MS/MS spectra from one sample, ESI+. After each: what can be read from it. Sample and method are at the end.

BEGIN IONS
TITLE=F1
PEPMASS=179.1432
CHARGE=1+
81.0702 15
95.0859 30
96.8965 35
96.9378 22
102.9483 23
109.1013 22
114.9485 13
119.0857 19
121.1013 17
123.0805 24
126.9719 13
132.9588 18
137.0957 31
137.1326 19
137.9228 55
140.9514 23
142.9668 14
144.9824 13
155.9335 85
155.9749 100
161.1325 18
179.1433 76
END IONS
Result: Composition C12H19O+; not identified further. Another ion of the same compound would help confirm this. Retention 579 s.

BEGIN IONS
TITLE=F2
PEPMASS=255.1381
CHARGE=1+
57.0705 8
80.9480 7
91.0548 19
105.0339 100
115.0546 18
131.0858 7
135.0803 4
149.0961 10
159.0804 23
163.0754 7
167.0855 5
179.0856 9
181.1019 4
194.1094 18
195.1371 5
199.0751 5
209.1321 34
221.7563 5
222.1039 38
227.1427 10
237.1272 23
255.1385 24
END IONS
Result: Ion C17H19O2+, likely [M+H]+ of C17H18O2; structure open. Confidence 0.87. Retention 572 s.
Peaks: 255.1385 = C17H19O2+ (precursor); 237.1272 = C17H17O+ (loss of H2O); 227.1427 = C16H19O+ (loss of CO); 222.1039 = C16H14O+•; 209.1321 = C16H17+ (loss of CH2O2); 199.0751 = C13H11O2+ (loss of C4H8); 194.1094 = C15H14+•; 181.1019 = C14H13+ (loss of C3H6O2); 179.0856 = C14H11+ (loss of C3H8O2); 167.0855 = C13H11+ (loss of C4H8O2); 163.0754 = C10H11O2+ (loss of C7H8); 159.0804 = C11H11O+ (loss of C6H8O); 149.0961 = C10H13O+; 135.0803 = C9H11O+; 131.0858 = C10H11+; 115.0546 = C9H7+; 105.0339 = C7H5O+; 91.0548 = C7H7+; 57.0705 = C4H9+

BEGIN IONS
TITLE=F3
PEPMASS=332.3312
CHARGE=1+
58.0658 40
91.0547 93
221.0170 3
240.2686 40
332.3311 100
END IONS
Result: Likely Benzyl-dimethyl-tetradecylammonium, CCCCCCCCCCCCCC[N+](C)(C)Cc1ccccc1 or a close isomer (C23H42N, [M]+). Class: Benzene and substituted derivatives. Confidence 0.81. Retention 573 s.
Ranked candidates for C23H42N [M]+: Benzyl-dimethyl-tetradecylammonium, CCCCCCCCCCCCCC[N+](C)(C)Cc1ccccc1 (81%); none of these (19%)
Peaks: 332.3311 = C23H42N+ (precursor); 240.2686 = C16H34N+ (loss of C7H8); 91.0547 = C7H7+; 58.0658 = C3H8N+

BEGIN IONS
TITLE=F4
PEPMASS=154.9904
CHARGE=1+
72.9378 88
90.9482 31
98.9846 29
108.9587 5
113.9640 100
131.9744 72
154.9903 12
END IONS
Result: Likely inorganic or metal-containing ion. Confidence 0.80. Retention 588 s.

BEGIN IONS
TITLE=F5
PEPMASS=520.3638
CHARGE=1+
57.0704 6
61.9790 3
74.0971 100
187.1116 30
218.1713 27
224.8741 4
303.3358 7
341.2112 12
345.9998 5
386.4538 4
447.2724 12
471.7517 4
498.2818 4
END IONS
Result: Small ions: 74.0971 C4H12N+, 57.0704 C4H9+. Formula: undetermined. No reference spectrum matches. Retention 585 s.

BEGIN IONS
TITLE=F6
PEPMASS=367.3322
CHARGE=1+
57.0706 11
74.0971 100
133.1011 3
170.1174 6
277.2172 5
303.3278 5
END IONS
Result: Tentative composition C22H43N2O2+. Confidence 0.68. Retention 586 s.
Ranked candidates for C22H42N2O2 [M+H]+: N',N'-diethyloctadec-9-enediamide, CCN(CC)C(=O)CCCCCCCC=CCCCCCCCC(N)=O (9%); none of these (91%)
Peaks: 170.1174 = C9H16NO2+; 74.0971 = C4H12N+; 57.0706 = C4H9+

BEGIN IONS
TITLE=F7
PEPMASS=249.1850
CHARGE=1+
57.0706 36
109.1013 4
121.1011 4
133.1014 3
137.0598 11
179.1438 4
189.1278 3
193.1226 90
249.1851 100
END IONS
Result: [M+H]+ of C16H24O2, probably 3',5'-Bis(tert-butyl)-4'-hydroxyacetophenone, CC(=O)c1cc(C(C)(C)C)c(O)c(C(C)(C)C)c1. Confidence 0.75. Retention 599 s.
Ranked candidates for C16H24O2 [M+H]+: 3',5'-Bis(tert-butyl)-4'-hydroxyacetophenone, CC(=O)c1cc(C(C)(C)C)c(O)c(C(C)(C)C)c1 (75%); 1-(3,5-ditert-butyl-2-hydroxyphenyl)ethanone, CC(=O)c1cc(C(C)(C)C)cc(C(C)(C)C)c1O (3%); 7-tert-butyl-2,2,8-trimethyl-3,4-dihydrochromen-6-ol, Cc1c2c(cc(O)c1C(C)(C)C)CCC(C)(C)O2 (3%); none of these (19%)
Peaks: 249.1851 = C16H25O2+ (precursor); 193.1226 = C12H17O2+ (loss of C4H8); 179.1438 = C12H19O+ (loss of C4H6O); 137.0598 = C8H9O2+; 121.1011 = C9H13+; 109.1013 = C8H13+; 57.0706 = C4H9+

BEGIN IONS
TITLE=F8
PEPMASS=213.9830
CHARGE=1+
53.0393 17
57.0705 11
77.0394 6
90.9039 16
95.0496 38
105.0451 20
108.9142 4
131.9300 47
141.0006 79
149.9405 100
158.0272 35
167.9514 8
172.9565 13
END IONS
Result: Likely inorganic or metal-containing ion. A better scan would help confirm this. Confidence 0.78. Retention 579 s.

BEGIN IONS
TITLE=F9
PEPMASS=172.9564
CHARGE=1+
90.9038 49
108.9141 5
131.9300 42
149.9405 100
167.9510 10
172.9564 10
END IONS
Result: Likely inorganic or metal-containing ion. Confidence 0.80. Retention 581 s.

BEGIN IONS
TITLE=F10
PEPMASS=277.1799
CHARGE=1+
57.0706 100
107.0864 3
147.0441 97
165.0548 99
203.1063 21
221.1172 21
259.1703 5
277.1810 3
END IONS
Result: [M+H]+ of C17H24O3, probably 3,5-Di-tert-butyl-4-hydroxycinnamic acid, (E)-, CC(C)(C)c1cc(C=CC(=O)O)cc(C(C)(C)C)c1O. Class: Cinnamic acids and derivatives. Confidence 0.71. Retention 582 s.
Ranked candidates for C17H24O3 [M+H]+: 3,5-Di-tert-butyl-4-hydroxycinnamic acid, (E)-, CC(C)(C)c1cc(C=CC(=O)O)cc(C(C)(C)C)c1O (71%); 6,8-ditert-butyl-2-hydroxy-2,3-dihydrochromen-4-one, CC(C)(C)c1cc2c(c(C(C)(C)C)c1)OC(O)CC2=O (4%); none of these (25%)
Peaks: 277.1810 = C17H25O3+ (precursor); 259.1703 = C17H23O2+ (loss of H2O); 221.1172 = C13H17O3+ (loss of C4H8); 203.1063 = C13H15O2+ (loss of C4H10O); 165.0548 = C9H9O3+; 147.0441 = C9H7O2+ coumaroyl acylium; 57.0706 = C4H9+

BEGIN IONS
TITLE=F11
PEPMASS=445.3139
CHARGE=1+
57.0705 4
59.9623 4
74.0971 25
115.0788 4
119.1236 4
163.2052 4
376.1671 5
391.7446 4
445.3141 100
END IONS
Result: Composition C22H46NaO7+; not identified further. Another ion of the same compound would help confirm this. Retention 593 s.

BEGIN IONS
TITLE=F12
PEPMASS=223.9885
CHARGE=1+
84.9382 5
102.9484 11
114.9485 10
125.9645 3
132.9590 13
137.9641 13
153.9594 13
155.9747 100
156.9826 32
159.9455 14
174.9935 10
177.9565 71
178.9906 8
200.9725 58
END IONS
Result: Likely inorganic or metal-containing ion. Confidence 0.80. Retention 588 s.

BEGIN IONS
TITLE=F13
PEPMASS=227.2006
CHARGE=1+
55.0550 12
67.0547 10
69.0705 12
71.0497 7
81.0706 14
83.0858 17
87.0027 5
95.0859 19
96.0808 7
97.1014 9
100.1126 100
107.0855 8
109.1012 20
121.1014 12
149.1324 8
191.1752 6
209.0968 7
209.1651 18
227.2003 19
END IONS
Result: Ion C14H27O2+, likely [M+H]+ of C14H26O2; structure open. Retention 575 s.

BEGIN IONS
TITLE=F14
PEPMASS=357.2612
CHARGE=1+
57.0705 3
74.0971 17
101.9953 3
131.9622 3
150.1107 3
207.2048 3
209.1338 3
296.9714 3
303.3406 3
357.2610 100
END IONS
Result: Composition C18H38NaO5+; not identified further. Another ion of the same compound would help confirm this. Retention 595 s.

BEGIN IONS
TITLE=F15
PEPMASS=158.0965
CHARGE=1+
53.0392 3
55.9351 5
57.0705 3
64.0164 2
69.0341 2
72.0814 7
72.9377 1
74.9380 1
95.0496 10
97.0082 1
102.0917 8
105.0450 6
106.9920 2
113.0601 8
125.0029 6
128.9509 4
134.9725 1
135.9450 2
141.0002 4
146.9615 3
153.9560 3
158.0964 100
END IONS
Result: Small ions: 53.0392 C4H5+. Formula: undetermined. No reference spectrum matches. Retention 580 s.

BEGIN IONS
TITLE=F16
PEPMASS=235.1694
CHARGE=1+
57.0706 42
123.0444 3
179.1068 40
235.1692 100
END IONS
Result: [M+H]+ of C15H22O2, probably 3,5-Ditert-butyl-4-hydroxybenzaldehyde, CC(C)(C)c1cc(C=O)cc(C(C)(C)C)c1O. Confidence 0.88. Retention 597 s.
Ranked candidates for C15H22O2 [M+H]+: 3,5-Ditert-butyl-4-hydroxybenzaldehyde, CC(C)(C)c1cc(C=O)cc(C(C)(C)C)c1O (88%); 3,5-Di-tert-butylsalicylaldehyde, CC(C)(C)c1cc(C=O)c(O)c(C(C)(C)C)c1 (6%); none of these (6%)
Peaks: 235.1692 = C15H23O2+ (precursor); 179.1068 = C11H15O2+ (loss of C4H8); 123.0444 = C7H7O2+; 57.0706 = C4H9+

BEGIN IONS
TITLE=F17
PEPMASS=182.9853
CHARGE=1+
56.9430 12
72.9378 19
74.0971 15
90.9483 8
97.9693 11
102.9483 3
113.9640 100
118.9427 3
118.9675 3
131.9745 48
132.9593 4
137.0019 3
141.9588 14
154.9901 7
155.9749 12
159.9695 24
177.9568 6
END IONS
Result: Likely inorganic or metal-containing ion. Confidence 0.80. Retention 588 s.

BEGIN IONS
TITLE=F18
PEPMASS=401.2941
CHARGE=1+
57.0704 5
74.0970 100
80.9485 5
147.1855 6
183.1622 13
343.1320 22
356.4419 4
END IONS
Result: Small ions: 74.0970 C4H12N+, 57.0704 C4H9+. Formula: undetermined. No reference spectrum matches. Retention 580 s.

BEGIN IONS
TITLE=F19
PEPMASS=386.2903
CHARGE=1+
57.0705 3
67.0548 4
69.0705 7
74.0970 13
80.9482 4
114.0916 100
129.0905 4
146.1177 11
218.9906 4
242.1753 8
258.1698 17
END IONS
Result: Ion C21H40NO5+, likely [M+H]+ of C21H39NO5; structure open. Class: Fatty Acyls. Confidence 0.87. Retention 576 s.
Peaks: 258.1698 = C13H24NO4+; 242.1753 = C13H24NO3+; 146.1177 = C7H16NO2+; 114.0916 = C6H12NO+; 74.0970 = C4H12N+; 69.0705 = C5H9+

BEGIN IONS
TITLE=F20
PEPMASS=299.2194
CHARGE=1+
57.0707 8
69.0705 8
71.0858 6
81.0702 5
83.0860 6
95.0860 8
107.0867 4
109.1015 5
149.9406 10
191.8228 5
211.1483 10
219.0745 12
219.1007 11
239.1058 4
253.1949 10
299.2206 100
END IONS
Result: Composition C15H32NaO4+; not identified further. Another ion of the same compound would help confirm this. Retention 573 s.

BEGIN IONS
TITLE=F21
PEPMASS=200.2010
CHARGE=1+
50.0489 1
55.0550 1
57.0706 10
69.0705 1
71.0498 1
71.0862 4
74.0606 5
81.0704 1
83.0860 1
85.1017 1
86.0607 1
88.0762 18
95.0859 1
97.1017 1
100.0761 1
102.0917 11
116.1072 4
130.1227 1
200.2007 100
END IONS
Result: Likely Dodecanamide, CCCCCCCCCCCC(N)=O or a close isomer (C12H25NO, [M+H]+). Class: Fatty Acyls. Confidence 0.76. Retention 580 s.
Ranked candidates for C12H25NO [M+H]+: Dodecanamide, CCCCCCCCCCCC(N)=O (76%); none of these (24%)
Peaks: 200.2007 = C12H26NO+ (precursor); 130.1227 = C7H16NO+ (loss of C5H10); 116.1072 = C6H14NO+ (loss of C6H12); 102.0917 = C5H12NO+ (loss of C7H14); 100.0761 = C5H10NO+; 95.0859 = C7H11+; 88.0762 = C4H10NO+; 85.1017 = C6H13+; 83.0860 = C6H11+; 74.0606 = C3H8NO+; 71.0862 = C5H11+; 71.0498 = C4H7O+; 69.0705 = C5H9+; 57.0706 = C4H9+; 55.0550 = C4H7+

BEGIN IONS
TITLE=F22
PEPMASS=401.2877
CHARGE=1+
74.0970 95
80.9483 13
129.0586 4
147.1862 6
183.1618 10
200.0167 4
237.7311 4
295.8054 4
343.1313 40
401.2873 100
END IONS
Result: Tentative composition C20H42NaO6+. Another ion of the same compound would help confirm this. Much of the strong signal is not assigned to this ion. Retention 594 s.

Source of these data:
Source given for the study: environmental samples
MS platform: Q Exactive
Material: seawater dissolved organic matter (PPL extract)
Setting: shipboard incubation experiment
Method: LC-MS/MS positive mode, Q Exactive
Data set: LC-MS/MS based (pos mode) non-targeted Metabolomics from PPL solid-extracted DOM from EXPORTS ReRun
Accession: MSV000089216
